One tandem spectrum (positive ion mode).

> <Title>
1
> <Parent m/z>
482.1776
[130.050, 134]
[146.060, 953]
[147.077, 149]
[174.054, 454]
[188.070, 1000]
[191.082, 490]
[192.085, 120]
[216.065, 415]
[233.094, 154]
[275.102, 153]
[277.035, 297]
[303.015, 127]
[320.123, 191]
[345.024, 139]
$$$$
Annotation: Precursor loses C6H10O5 to 320.123. Fragments with one fitting formula: 130.050 C5H8NO3+. Tentative formulas, best first: C21H28N3O10+ (score 0.09, explains 89%). Retention 0.6 min.

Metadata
Source given for the study: food metagenome
Acquired on: maXis
Preparation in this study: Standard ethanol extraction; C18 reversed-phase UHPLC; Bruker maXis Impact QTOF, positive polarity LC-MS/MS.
Extract: ethanol
Method: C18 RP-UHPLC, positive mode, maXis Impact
Material: lemon guava
Title: GFOP - Food - Plate20 fruit/veg
